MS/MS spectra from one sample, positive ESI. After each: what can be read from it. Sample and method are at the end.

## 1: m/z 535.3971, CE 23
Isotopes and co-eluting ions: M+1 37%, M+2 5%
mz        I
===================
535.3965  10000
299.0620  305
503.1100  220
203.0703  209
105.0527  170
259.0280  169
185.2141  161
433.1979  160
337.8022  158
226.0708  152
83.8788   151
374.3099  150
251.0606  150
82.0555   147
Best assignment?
Tentative composition C30H56NaO6+. Another ion of the same compound would help confirm this. Elutes at 1319 s.

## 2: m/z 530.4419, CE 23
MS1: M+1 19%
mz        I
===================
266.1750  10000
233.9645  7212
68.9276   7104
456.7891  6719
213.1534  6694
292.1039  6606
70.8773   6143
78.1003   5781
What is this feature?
Tentative composition C30H60NO6+. A better scan would help confirm this. Much of the strong signal is not assigned to this ion. Elutes at 1321 s.

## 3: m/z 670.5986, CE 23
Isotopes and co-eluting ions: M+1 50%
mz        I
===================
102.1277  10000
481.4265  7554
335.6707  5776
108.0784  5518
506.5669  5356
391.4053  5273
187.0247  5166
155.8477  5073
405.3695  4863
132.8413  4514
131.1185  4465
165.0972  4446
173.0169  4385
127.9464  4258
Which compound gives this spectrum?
The ion is C40H80NO6+. A better scan would help confirm this. Much of the strong signal is not assigned to this ion. Elutes at 1317 s.

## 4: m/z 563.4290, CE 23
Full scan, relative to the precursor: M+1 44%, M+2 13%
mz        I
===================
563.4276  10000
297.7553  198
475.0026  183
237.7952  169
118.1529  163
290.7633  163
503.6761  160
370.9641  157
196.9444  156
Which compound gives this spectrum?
Tentative composition C32H60NaO6+. A better scan would help confirm this. Elutes at 1323 s.

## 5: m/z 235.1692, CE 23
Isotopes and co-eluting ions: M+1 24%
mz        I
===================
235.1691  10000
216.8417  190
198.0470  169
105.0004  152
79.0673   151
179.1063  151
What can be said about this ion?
Tentative composition C15H23O2+. Elutes at 1317 s.

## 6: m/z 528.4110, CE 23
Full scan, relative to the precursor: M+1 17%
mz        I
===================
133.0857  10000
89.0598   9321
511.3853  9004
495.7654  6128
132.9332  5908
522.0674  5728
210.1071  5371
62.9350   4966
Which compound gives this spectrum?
Tentative composition C26H58NO9+. Confidence 0.57. Elutes at 1323 s.
Candidates for C26H54O9 [M+NH4]+, with the chance of each: CCCCCCCCCCOCCOCCOCCOCCOCCOCCOCCOCCO: 42%; other: 58%
Fragment ions: m/z 89.0598 C4H9O2+; m/z 133.0857 C6H13O3+; m/z 511.3853 C26H55O9+ loss of NH3

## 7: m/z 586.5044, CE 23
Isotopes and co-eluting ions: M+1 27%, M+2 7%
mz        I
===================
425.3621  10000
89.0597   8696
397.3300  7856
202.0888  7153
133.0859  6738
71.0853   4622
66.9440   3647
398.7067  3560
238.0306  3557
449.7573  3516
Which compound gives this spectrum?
Likely formula C34H64O6 ([M+NH4]+, ion C34H68NO6+). Confidence 0.74. Elutes at 1318 s.
Fragment ions: m/z 71.0853 C5H11+; m/z 397.3300 C24H45O4+ loss of C10H23NO2; m/z 425.3621 C26H49O4+ loss of C8H19NO2

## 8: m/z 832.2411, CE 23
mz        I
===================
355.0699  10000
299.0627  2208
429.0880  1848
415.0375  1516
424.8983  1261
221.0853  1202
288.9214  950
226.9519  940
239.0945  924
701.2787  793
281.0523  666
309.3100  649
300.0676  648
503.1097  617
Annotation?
Likely siloxane background ion. A better scan would help confirm this. Confidence 0.93. Elutes at 1318 s.

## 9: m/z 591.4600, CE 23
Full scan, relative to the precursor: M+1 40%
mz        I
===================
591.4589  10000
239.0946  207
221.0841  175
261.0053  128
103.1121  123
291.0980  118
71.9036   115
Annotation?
Tentative composition C34H64NaO6+. Another ion of the same compound would help confirm this. Elutes at 1319 s.

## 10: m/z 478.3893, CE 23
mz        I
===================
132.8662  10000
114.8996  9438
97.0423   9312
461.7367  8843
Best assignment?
Tentative composition C29H52NO4+. Much of the strong signal is not assigned to this ion. The spectrum may be mixed. Elutes at 1319 s.

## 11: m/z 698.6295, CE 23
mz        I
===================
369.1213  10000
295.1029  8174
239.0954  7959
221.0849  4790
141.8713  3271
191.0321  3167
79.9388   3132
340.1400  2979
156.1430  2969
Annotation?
Tentative composition C42H84NO6+. A better scan would help confirm this. The spectrum may be mixed. Elutes at 1323 s.

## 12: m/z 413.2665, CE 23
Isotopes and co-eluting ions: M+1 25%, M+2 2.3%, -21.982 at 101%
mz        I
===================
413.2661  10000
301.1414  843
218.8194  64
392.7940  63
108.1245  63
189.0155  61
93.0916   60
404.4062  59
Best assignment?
[M+Na]+ of C24H38O4; a weak lead is Dioctyl Phthalate, CCCCCCCCOC(=O)c1ccccc1C(=O)OCCCCCCCC or something close to it. Confidence 0.61. Elutes at 1322 s.
Candidates for C24H38O4 [M+Na]+, with the chance of each: Dioctyl Phthalate, CCCCCCCCOC(=O)c1ccccc1C(=O)OCCCCCCCC: 61%; Diisooctyl phthalate, CC(C)CCCCCOC(=O)c1ccccc1C(=O)OCCCCCC(C)C: 12%; other: 27%
Fragment ions: m/z 189.0155 C8H6NaO4+; m/z 301.1414 C16H22NaO4+ loss of C8H16; m/z 413.2661 C24H38NaO4+ precursor

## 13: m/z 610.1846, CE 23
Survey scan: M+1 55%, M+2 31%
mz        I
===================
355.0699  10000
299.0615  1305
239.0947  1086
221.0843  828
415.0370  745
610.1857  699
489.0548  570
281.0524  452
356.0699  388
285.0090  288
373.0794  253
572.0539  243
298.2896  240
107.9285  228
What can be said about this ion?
Likely siloxane background ion. Confidence 0.95. Elutes at 1322 s.

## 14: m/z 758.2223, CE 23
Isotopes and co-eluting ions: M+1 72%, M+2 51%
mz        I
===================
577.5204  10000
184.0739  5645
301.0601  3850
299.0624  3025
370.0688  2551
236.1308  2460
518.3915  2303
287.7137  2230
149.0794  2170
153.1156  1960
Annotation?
Likely siloxane background ion. A better scan would help confirm this. Confidence 0.93. Elutes at 1324 s.

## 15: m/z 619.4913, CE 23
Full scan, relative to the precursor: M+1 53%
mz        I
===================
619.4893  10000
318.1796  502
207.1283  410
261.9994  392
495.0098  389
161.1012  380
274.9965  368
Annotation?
Tentative composition C36H68NaO6+. Another ion of the same compound would help confirm this. Elutes at 1324 s.

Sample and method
Source: Homo sapiens
Acquired on: Thermo Orbitrap Exploris 240
Strain: HFF-hTERT fibroblasts
Treatment: HCMV infection (TB40/E-GFP)
Material: cultured fibroblast cells
Time: 72 hours post infection
Sample metadata: sample source: Primary human fibroblast cells (HFF)
Data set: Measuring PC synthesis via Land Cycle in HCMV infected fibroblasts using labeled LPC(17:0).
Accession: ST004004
